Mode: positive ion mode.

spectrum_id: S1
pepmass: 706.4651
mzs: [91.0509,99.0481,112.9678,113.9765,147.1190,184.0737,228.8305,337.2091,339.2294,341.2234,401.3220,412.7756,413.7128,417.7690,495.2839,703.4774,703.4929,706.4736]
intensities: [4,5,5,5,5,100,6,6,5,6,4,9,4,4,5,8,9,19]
label: [null,null,null,null,null,"C5H15NO4P+",null,null,null,null,"C23H46O3P+",null,null,null,null,null,null,"C36H69NO10P+ precursor"]
Assignment: C36H69NO10P+; most likely C36H68NO10P as [M+H]+. No structure assigned. Class: Glycerophospholipids. RT = 10.1 min

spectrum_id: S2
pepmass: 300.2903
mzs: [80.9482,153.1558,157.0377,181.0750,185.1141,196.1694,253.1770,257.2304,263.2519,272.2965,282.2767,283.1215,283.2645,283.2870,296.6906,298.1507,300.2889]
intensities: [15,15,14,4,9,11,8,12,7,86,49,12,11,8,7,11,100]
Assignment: Neutral losses: NH3 to 283.2645, CO to 272.2965. Formula: undetermined. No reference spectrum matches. RT = 9.9 min

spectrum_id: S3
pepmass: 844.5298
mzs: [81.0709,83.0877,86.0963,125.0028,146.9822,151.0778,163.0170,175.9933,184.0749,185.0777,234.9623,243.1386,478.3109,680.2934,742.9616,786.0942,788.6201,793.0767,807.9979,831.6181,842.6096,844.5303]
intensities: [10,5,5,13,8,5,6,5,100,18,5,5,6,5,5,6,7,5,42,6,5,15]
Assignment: Small ions: 86.0963 C5H12N+, 81.0709 C6H9+. Formula: undetermined. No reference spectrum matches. RT = 10.1 min

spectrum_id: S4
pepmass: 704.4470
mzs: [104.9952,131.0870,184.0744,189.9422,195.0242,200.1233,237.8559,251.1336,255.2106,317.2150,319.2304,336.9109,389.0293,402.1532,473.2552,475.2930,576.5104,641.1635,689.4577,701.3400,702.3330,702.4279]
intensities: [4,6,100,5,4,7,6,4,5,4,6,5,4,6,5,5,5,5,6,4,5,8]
label: [null,"C10H11+","C5H15NO4P+",null,null,null,null,null,null,null,"C20H31O3+",null,null,"C14H29NO10P+","C20H42O10P+",null,null,null,null,null,null,null]
Assignment: Tentatively the lipid PC 28:3;O2 (C36H66NO10P, [M+H]+). This scan alone may not settle the call. RT = 9.6 min

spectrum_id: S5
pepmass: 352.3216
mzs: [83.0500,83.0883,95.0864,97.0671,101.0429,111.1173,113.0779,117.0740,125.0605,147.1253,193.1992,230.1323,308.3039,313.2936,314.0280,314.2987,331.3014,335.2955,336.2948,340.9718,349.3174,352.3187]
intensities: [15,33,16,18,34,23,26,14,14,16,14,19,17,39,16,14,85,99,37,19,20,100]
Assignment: Small ions: 147.1253 C5H15N4O+, 125.0605 C7H9O2+, 111.1173 C8H15+, 95.0864 C7H11+, 83.0500 C5H7O+. Formula: undetermined. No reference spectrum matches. RT = 10.0 min

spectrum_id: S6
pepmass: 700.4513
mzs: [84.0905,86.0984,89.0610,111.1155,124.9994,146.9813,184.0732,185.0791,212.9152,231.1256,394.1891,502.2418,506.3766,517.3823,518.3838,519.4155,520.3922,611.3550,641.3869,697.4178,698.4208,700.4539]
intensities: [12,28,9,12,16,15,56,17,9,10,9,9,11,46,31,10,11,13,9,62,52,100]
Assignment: The ion is C35H68NNaO9P+. This ion alone may not settle the call. RT = 10.5 min

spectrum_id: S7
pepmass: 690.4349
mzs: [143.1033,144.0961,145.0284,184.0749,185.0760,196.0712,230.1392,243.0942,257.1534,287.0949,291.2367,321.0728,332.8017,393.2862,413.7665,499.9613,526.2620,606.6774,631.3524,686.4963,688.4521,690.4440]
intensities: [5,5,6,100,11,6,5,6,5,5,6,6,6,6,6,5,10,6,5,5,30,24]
label: [null,null,"C9H5O2+","C5H15NO4P+",null,null,"C11H20NO4+",null,"C10H26O5P+",null,null,null,null,"C20H41O7+",null,null,null,null,null,null,null,"C35H65NO10P+ precursor"]
Assignment: Tentatively the lipid PS 29:2 (C35H64NO10P, [M+H]+). RT = 9.9 min

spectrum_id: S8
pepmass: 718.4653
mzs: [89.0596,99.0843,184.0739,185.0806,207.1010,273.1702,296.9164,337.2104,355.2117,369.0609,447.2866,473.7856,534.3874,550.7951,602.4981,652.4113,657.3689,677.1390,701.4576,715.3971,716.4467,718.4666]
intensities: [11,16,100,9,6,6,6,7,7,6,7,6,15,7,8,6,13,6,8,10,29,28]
label: [null,null,"C5H15NO4P+",null,null,"C14H25O5+",null,null,"C19H31O6+",null,null,null,"C32H55O4P+•",null,null,null,null,null,null,null,null,"C37H69NO10P+ precursor"]
Assignment: Tentatively the lipid PS 31:2 (C37H68NO10P, [M+H]+). RT = 9.9 min

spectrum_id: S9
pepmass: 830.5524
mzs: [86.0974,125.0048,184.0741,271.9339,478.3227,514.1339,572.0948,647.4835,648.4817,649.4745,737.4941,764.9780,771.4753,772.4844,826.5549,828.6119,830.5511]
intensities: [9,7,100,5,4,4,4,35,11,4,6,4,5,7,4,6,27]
label: ["C5H12N+",null,null,null,null,null,null,null,"C36H67NNaO7+",null,null,null,null,null,null,null,"C42H82NNaO11P+ precursor"]
Assignment: Best ion formula, uncertain: C42H82NNaO11P+. Class: Glycerophospholipids. This ion alone may not settle the call. RT = 9.7 min

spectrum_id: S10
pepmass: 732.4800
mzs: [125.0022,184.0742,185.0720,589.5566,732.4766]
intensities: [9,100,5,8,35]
label: [null,"C5H15NO4P+",null,null,null]
Assignment: C38H71NO10P+; most likely C38H70NO10P as [M+H]+. No structure assigned. Class: Glycerophospholipids. RT = 10.5 min

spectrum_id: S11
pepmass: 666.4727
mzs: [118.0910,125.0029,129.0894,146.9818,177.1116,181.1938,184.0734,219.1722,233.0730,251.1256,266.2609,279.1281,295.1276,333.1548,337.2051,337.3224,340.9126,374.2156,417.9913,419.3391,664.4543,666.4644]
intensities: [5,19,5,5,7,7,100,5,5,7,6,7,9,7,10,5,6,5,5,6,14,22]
label: [null,null,null,null,null,null,"C5H15NO4P+",null,null,null,null,null,null,null,null,null,null,null,null,"C23H47O6+",null,null]
Assignment: Best ion formula, uncertain: C34H69NO9P+. RT = 9.9 min

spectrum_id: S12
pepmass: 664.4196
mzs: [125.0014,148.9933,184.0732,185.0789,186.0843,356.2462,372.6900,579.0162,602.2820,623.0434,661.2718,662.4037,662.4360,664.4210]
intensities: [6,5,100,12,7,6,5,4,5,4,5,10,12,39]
label: ["C2H6O4P+",null,"C9H12O4+•",null,null,"C19H34NO5+",null,null,null,null,null,null,null,"C33H63NO10P+ precursor"]
Assignment: Best ion formula, uncertain: C33H63NO10P+. This ion alone may not settle the call. RT = 9.4 min

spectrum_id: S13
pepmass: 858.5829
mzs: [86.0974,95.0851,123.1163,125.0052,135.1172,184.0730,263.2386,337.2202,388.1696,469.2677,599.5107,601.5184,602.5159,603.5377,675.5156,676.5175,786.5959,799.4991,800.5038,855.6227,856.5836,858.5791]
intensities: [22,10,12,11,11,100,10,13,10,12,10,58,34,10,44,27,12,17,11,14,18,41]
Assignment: Best ion formula, uncertain: C46H85NO11P+. This scan alone may not settle the call. RT = 10.5 min

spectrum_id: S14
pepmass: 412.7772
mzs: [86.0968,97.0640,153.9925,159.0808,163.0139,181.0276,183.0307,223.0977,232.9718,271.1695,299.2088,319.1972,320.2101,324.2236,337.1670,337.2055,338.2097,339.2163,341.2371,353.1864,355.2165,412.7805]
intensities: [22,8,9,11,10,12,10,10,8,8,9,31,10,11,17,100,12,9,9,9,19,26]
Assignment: Small ions: 86.0968 C5H12N+. Formula: undetermined. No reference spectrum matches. RT = 10.5 min

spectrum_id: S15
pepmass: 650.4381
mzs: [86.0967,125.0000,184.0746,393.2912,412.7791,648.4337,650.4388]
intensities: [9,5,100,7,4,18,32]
label: ["C5H12N+","C2H6O4P+","C5H15NO4P+",null,null,null,"C33H65NO9P+ precursor"]
Assignment: Likely the lipid PC 25:1;O (C33H64NO9P, [M+H]+). RT = 10.0 min

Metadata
Source: Mus musculus
Instrument: maXis 4G
Preparation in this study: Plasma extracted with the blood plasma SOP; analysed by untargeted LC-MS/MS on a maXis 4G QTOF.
Run details: group: specific-pathogen-free mouse
Project: Nobel twin study blood plasma
Keywords: blood, serum, twins, NAFLD, Cirrhosis
